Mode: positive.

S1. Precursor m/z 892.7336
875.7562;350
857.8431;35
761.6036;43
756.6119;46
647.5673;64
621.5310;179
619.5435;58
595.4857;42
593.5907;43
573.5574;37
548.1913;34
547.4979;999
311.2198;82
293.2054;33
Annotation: Ion formula C57H98NO6+; adduct and structure open. A better scan would help confirm this. RT 64.0 min.

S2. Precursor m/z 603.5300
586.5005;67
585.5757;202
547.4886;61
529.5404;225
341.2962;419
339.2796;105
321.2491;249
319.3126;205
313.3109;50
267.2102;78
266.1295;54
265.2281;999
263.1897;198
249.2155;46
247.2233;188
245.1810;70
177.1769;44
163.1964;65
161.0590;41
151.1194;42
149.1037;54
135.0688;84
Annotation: Best ion formula, uncertain: C39H71O4+. A better scan would help confirm this. Much of the strong signal is not assigned to this ion. RT 63.0 min.

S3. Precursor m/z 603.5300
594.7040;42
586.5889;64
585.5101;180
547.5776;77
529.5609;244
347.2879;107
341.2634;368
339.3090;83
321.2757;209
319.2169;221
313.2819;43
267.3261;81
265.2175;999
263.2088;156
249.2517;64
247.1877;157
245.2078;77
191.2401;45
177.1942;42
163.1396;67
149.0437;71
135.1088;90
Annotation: Best ion formula, uncertain: C39H71O4+. A better scan would help confirm this. RT 64.2 min.

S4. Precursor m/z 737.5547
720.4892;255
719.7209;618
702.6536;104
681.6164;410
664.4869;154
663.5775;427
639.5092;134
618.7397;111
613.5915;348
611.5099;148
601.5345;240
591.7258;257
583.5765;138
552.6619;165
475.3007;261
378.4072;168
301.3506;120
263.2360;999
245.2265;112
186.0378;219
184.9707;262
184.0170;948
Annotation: Best ion formula, uncertain: C42H78N2O6P+. A better scan would help confirm this. RT 63.4 min.

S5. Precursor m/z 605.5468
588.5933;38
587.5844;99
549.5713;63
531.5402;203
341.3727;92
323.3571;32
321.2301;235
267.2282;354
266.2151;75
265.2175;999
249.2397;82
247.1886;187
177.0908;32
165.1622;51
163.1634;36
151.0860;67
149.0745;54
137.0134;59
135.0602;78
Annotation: Ion formula C39H73O4+; adduct and structure open. A better scan would help confirm this. RT 62.4 min.

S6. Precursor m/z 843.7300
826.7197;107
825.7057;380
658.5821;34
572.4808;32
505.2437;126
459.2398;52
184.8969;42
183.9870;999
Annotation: Best ion formula, uncertain: C49H100N2O6P+. A better scan would help confirm this. RT 63.5 min.

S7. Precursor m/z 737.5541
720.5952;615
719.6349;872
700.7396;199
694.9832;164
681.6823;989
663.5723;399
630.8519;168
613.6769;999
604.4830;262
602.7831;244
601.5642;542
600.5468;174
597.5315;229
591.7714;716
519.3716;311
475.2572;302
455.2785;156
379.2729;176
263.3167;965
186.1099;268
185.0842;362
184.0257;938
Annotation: Best ion formula, uncertain: C42H78N2O6P+. A better scan would help confirm this. Much of the strong signal is not assigned to this ion. RT 62.3 min.

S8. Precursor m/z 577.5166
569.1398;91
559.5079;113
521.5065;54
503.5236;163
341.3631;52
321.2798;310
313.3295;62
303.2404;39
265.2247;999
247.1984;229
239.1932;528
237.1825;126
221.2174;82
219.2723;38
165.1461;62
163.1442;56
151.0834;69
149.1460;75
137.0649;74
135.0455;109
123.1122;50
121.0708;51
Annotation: Ion formula C37H69O4+; adduct and structure open. A better scan would help confirm this. RT 64.3 min.

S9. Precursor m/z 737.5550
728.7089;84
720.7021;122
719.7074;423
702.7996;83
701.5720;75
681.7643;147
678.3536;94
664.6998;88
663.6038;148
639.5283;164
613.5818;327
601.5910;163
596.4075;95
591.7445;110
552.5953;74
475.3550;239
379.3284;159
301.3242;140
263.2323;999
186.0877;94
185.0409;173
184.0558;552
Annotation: Best ion formula, uncertain: C42H78N2O6P+. A better scan would help confirm this. RT 64.5 min.

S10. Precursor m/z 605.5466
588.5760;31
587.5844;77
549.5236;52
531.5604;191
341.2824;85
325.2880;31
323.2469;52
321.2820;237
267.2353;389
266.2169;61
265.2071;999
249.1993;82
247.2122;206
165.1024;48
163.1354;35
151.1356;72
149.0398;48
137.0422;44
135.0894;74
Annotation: Ion formula C39H73O4+; adduct and structure open. A better scan would help confirm this. RT 64.5 min.

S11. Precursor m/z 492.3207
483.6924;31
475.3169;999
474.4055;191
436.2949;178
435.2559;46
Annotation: Best ion formula, uncertain: C28H47NO4P+. Another ion of the same compound would help confirm this. RT 63.7 min.

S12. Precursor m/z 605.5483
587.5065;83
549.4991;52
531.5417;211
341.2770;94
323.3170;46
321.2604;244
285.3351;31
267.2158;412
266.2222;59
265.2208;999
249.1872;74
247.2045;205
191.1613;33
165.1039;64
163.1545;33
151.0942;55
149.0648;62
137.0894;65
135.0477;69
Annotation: Ion formula C39H73O4+; adduct and structure open. A better scan would help confirm this. RT 63.4 min.

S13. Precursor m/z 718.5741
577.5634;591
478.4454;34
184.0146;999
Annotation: Best ion formula, uncertain: C40H81NO7P+. A better scan would help confirm this. RT 63.5 min.
Peaks:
- m/z 184.0146 C7H7NO3P+

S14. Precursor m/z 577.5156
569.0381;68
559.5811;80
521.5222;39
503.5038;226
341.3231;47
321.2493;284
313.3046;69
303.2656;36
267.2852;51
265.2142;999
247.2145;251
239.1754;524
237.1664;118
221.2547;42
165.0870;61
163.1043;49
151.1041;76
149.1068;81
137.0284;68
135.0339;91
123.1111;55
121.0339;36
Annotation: Ion formula C37H69O4+; adduct and structure open. A better scan would help confirm this. RT 62.0 min.

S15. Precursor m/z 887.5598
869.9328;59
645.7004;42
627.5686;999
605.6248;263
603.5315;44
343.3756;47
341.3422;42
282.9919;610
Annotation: C45H85NaO13P+; most likely C45H85O13P as [M+Na]+. No structure assigned. Class: Glycerophospholipids. A better scan would help confirm this. RT 64.3 min.
Peaks:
- m/z 627.5686 C42H75O3+

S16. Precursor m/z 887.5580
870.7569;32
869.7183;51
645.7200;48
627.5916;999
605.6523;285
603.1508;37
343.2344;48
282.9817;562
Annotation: C45H85NaO13P+; most likely C45H85O13P as [M+Na]+. No structure assigned. A better scan would help confirm this. RT 62.2 min.
Peaks:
- m/z 282.9817 C5H9NaO10P+
- m/z 343.2344 C17H37NaO3P+

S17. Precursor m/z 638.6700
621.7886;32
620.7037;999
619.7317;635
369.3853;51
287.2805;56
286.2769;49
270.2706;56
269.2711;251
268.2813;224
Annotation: Likely inorganic or metal-containing ion. A better scan would help confirm this. RT 62.8 min.

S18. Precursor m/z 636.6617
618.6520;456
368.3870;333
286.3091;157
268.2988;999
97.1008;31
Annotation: Tentatively N-[(2S,3R)-3-hydroxyoctadecan-2-yl]tetracosanamide, CCCCCCCCCCCCCCCCCCCCCCCC(=O)NC(C)C(O)CCCCCCCCCCCCCCC or a related isomer (C42H85NO2, [M+H]+). RT 62.6 min.
Peaks:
- m/z 268.2988 C18H38N+
- m/z 286.3091 C18H40NO+
- m/z 368.3870 C24H50NO+
- m/z 618.6520 C42H84NO+ loss of H2O
Possible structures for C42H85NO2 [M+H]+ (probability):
- 0.53 N-[(2S,3R)-3-hydroxyoctadecan-2-yl]tetracosanamide, CCCCCCCCCCCCCCCCCCCCCCCC(=O)NC(C)C(O)CCCCCCCCCCCCCCC
- 0.05 N-(1-hydroxyoctadecan-2-yl)tetracosanamide, CCCCCCCCCCCCCCCCCCCCCCCC(=O)NC(CO)CCCCCCCCCCCCCCCC
- 0.42 other

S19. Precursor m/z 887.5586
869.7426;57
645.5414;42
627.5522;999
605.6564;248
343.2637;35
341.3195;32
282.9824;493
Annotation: Probably PI 38:4, C47H83O13P, as [M+H]+. A better scan would help confirm this. RT 63.3 min.
Peaks:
- m/z 627.5522 C38H75O6+
- m/z 645.5414 C41H73O5+

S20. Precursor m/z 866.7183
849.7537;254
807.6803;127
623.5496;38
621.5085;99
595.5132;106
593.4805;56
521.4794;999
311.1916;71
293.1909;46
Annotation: Ion formula C55H96NO6+; adduct and structure open. Class: Glycerolipids. A better scan would help confirm this. RT 63.9 min.
Peaks:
- m/z 807.6803 C53H91O5+ loss of C2H5NO

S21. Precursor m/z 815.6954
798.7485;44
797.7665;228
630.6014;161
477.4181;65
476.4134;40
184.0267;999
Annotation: Best ion formula, uncertain: C47H96N2O6P+. A better scan would help confirm this. RT 63.1 min.

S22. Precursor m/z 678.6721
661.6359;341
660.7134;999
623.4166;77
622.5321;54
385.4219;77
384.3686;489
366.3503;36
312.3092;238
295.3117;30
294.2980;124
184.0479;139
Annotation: Ion formula C44H88NO3+; adduct and structure open. A better scan would help confirm this. RT 63.2 min.

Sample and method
Organism or sample type: Homo sapiens
Mass spectrometer: LTQ Orbitrap Velos
Preparation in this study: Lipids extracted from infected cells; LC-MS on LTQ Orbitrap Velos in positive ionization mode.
Time: 48 h post-infection
Method: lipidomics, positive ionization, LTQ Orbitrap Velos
Dose: MOI 5
Material: cells
Strain: 2B4
Treatment: mock infection
Data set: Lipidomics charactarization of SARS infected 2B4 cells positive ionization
